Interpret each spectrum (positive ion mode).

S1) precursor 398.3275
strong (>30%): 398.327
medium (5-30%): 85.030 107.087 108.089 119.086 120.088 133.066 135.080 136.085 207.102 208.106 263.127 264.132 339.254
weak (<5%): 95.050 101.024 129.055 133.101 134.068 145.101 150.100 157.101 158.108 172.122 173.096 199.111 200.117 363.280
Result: Best ion formula, uncertain: C23H44NO4+. Estimated probability 0.57. Observed at 1.2 min.
Peak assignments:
- 85.030 C4H5O2+
- 95.050 C6H7O+
- 101.024 C4H5O3+
- 107.087 C8H11+
- 119.086 C9H11+
- 129.055 C6H9O3+
- 133.066 C9H9O+
- 133.101 C10H13+
- 135.080 C9H11O+
- 145.101 C11H13+
- 157.101 C12H13+
- 173.096 C12H13O+
- 199.111 C14H15O+
- 207.102 C12H15O3+
- 339.254 C20H35O4+ (C3H9N lost)
- 398.327 precursor

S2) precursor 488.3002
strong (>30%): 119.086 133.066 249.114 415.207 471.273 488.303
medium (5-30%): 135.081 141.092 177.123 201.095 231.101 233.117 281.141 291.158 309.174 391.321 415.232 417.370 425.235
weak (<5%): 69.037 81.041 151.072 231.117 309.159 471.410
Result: Best ion formula, uncertain: C28H42NO6+. Estimated probability 0.89. Observed at 1.4 min.
Peak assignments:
- 119.086 C9H11+
- 133.066 C9H9O+
- 135.081 C9H11O+
- 141.092 C8H13O2+
- 231.101 C14H15O3+
- 233.117 C14H17O3+
- 249.114 C14H17O4+
- 281.141 C15H21O5+
- 291.158 C17H23O4+
- 309.174 C20H23NO2+•
- 425.235 C26H33O5+ (C2H9NO lost)
- 471.273 C28H39O6+ (NH3 lost)
- 488.303 precursor

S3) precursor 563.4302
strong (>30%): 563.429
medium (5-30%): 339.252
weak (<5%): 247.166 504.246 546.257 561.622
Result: Best ion formula, uncertain: C32H60NaO6+. Estimated probability 0.69. Observed at 1.9 min.

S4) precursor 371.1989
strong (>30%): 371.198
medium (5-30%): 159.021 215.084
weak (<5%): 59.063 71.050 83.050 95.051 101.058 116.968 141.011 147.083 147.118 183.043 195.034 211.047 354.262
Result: Likely metal adduct ion. Estimated probability 0.51. Observed at 1.3 min.

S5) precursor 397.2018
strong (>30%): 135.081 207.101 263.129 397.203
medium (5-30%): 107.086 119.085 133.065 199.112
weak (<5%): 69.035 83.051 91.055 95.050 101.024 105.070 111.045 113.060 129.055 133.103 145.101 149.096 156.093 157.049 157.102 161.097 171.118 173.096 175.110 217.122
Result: Best ion formula, uncertain: C24H29O5+. Estimated probability 0.58. Observed at 1.2 min.
Peak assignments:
- 91.055 C7H7+
- 95.050 C6H7O+
- 101.024 C4H5O3+
- 105.070 C8H9+
- 107.086 C8H11+
- 111.045 C6H7O2+
- 119.085 C9H11+
- 129.055 C6H9O3+
- 133.065 C9H9O+
- 133.103 C10H13+
- 135.081 C9H11O+
- 145.101 C11H13+
- 149.096 C10H13O+
- 157.102 C12H13+
- 161.097 C11H13O+
- 171.118 C13H15+
- 173.096 C12H13O+
- 199.112 C14H15O+
- 207.101 C12H15O3+
- 217.122 C14H17O2+
- 263.129 C15H19O4+
- 397.203 precursor
Structure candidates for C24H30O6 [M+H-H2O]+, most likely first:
- Dimethyldibenzylidene sorbitol, Cc1ccc(C2OC3COC(c4ccc(C)c(C)c4)OC3C(C(O)CO)O2)cc1C, p=0.10
- Cc1cc(C)cc(C2OC3COC(c4cc(C)cc(C)c4)OC3C(C(O)CO)O2)c1, p=0.03
- none of these, p=0.87

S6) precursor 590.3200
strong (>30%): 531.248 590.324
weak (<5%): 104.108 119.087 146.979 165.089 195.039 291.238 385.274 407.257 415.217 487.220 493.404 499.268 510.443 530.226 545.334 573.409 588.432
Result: Probably LPC 22:6, C30H50NO7P, as [M+Na]+. Estimated probability 0.73. Observed at 1.3 min.
Peak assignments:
- 104.108 C5H14NO+
- 531.248 C27H41NaO7P+ (C3H9N lost)
- 590.324 precursor

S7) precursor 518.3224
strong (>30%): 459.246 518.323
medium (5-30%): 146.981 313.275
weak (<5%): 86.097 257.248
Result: Ion formula C24H50NNaO7P+; adduct and structure open. Observed at 1.6 min.

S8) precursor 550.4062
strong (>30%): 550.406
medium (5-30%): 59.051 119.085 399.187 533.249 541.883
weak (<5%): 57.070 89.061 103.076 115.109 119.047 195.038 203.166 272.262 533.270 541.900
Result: Low-mass fragments fit 89.061 C4H9O2+, 57.070 C4H9+. No confident formula. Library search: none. Observed at 1.2 min.

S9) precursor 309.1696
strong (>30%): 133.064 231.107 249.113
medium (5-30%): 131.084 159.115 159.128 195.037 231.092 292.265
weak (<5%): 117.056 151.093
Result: Best ion formula, uncertain: C17H25O5+. This scan alone may not settle the call. Observed at 1.3 min.

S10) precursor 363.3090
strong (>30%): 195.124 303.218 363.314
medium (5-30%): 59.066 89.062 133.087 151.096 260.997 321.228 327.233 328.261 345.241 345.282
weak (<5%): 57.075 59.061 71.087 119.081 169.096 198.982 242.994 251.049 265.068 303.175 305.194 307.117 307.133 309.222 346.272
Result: Ion C20H43O5+, likely [M+H]+ of C20H42O5; structure open. Class: Organooxygen compounds. Estimated probability 0.89. Observed at 1.9 min.
Peak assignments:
- 151.096 C6H15O4+
- 195.124 C8H19O5+
- 363.314 precursor
Structure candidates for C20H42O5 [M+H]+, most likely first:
- 3,6,9,12-Tetraoxatetracosan-1-ol, CCCCCCCCCCCCOCCOCCOCCOCCO, p=0.48
- none of these, p=0.52

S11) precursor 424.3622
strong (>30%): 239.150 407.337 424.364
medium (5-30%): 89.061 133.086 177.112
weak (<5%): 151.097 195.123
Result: [M+NH4]+ of C22H46O6; probably Laureth-5, CCCCCCCCCCCCOCCOCCOCCOCCOCCO or a near isomer. Estimated probability 0.78. Observed at 1.8 min.
Peak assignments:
- 239.150 C10H23O6+
- 407.337 C22H47O6+ (NH3 lost)
- 424.364 precursor
Structure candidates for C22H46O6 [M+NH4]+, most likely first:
- Laureth-5, CCCCCCCCCCCCOCCOCCOCCOCCOCCO, p=0.78
- CCCCCCCCCCC(C)OCCOCCOCCOCCOCCO, p=0.04
- none of these, p=0.18

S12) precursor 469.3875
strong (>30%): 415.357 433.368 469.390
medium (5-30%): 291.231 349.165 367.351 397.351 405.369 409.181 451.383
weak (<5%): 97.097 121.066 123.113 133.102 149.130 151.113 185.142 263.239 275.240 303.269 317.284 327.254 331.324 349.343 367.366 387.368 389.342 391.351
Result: Neutral losses: 2 H2O to 433.368, 3 H2O to 415.357. No confident formula. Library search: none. Observed at 1.5 min.

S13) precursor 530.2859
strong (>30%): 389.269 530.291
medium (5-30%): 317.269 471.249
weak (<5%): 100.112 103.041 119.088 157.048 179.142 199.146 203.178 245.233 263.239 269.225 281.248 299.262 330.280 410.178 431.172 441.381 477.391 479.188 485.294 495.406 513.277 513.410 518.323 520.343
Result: Best ion formula, uncertain: C26H45NO8P+. Estimated probability 0.67. Observed at 1.5 min.
Peak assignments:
- 100.112 C6H14N+
- 281.248 C18H33O2+
- 317.269 C18H37O4+
- 330.280 C22H36NO+
- 389.269 C24H37O4+
- 471.249 C24H40O7P+ (C2H5NO lost)
- 530.291 precursor

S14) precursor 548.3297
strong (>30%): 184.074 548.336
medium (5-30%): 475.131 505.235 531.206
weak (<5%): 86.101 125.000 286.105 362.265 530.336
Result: Best ion formula, uncertain: C27H51NO8P+. Estimated probability 0.82. Observed at 1.4 min.
Peak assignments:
- 184.074 C5H15NO4P+
- 548.336 precursor

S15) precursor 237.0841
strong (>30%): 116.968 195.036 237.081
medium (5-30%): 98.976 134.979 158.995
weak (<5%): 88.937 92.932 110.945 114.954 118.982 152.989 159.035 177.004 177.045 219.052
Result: Reads as calcium adduct ion (CaC8H21O3S+). Estimated probability 0.93. Observed at 1.3 min.

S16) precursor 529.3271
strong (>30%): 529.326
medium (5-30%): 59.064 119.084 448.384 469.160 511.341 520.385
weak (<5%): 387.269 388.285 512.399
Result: Best ion formula, uncertain: C30H45N2O6+. Another ion of the same compound would help confirm this. Observed at 1.3 min.

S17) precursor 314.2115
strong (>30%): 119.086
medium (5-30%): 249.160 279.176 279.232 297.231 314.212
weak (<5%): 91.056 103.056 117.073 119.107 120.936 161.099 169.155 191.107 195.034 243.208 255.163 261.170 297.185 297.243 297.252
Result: Neutral losses: H2O + NH3 to 279.176. Candidate ion formulas, none certain: C20H28NO2+ 0.61. Top candidate: [M+H]+ of C20H27NO2. If C20H28NO2+: fragment formulas: 279.176 C20H23O+, 119.086 C9H11+. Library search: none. Observed at 1.3 min.

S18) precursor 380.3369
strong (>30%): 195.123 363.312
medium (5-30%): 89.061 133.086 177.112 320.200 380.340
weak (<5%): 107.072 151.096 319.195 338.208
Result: [M+NH4]+ of C20H42O5; probably 3,6,9,12-Tetraoxatetracosan-1-ol, CCCCCCCCCCCCOCCOCCOCCOCCO or a near isomer. Class: Organooxygen compounds. Estimated probability 0.79. Observed at 1.9 min.
Peak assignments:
- 195.123 C8H19O5+
- 363.312 C20H43O5+ (NH3 lost)
- 380.340 precursor
Structure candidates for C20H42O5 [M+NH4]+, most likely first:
- 3,6,9,12-Tetraoxatetracosan-1-ol, CCCCCCCCCCCCOCCOCCOCCOCCO, p=0.79
- 2-[2-[2-[2-(3-methylundecoxy)ethoxy]ethoxy]ethoxy]ethanol, CCCCCCCCC(C)CCOCCOCCOCCOCCO, p=0.04
- none of these, p=0.17

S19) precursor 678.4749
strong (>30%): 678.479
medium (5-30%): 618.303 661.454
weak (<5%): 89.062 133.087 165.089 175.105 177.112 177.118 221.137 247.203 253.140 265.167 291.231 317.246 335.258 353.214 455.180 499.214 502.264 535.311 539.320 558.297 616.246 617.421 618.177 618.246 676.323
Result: Ion formula C35H68NO11+; adduct and structure open. Estimated probability 0.95. Observed at 1.4 min.
Peak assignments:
- 133.087 C6H13O3+
- 177.112 C8H17O4+
- 291.231 C19H31O2+
- 335.258 C21H35O3+
- 535.311 C26H47O11+
- 661.454 C35H65O11+ (NH3 lost)
- 678.479 precursor

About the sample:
Method: positive mode
Run type: pooled QC
Project: Metabolomics Workbench ST000695 - GNPS - Pilot metabolomics study of aromatase inhibitor associated arthralgias
